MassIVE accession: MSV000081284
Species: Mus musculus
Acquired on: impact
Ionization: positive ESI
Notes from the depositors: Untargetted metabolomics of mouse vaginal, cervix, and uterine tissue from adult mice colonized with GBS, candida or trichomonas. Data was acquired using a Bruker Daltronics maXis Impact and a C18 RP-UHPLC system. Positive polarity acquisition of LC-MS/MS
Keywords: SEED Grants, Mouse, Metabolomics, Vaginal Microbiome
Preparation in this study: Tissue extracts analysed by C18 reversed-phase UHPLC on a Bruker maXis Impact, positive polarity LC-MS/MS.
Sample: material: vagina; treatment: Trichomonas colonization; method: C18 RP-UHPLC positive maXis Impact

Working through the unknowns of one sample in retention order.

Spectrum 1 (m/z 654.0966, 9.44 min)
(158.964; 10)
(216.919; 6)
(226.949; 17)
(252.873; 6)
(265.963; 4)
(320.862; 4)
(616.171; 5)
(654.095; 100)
Reads as inorganic or metal-containing ion. A better scan would help confirm this.

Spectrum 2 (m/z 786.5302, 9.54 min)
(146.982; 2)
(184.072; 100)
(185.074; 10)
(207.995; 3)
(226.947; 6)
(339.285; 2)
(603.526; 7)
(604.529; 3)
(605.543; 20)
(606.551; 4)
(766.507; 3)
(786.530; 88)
Tentative composition C42H77NO10P+.

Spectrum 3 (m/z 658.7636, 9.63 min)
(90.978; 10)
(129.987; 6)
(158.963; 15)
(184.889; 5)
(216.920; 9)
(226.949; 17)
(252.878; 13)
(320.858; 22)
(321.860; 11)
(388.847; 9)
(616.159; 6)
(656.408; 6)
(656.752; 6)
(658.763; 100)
Reads as inorganic or metal-containing ion.

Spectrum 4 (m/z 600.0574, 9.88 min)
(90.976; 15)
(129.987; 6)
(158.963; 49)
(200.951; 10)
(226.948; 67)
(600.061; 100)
Reads as inorganic or metal-containing ion. A better scan would help confirm this.

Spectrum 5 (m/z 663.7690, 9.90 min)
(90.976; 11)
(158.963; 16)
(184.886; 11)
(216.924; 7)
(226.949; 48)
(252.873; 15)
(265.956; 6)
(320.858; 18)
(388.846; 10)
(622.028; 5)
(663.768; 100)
Reads as inorganic or metal-containing ion.

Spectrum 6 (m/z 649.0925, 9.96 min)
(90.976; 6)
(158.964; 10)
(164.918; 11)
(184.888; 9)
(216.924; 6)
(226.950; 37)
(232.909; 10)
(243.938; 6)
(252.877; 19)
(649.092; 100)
Reads as inorganic or metal-containing ion.

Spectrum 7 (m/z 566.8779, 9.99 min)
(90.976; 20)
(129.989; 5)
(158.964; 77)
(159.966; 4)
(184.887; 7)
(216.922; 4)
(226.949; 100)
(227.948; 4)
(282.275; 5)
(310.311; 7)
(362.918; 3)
Reads as inorganic or metal-containing ion.

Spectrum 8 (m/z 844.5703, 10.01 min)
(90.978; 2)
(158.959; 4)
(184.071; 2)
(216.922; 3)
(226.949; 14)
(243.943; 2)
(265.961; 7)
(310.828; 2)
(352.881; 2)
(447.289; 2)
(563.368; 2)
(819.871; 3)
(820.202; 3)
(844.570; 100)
Tentative composition C45H83NO11P+. A better scan would help confirm this.
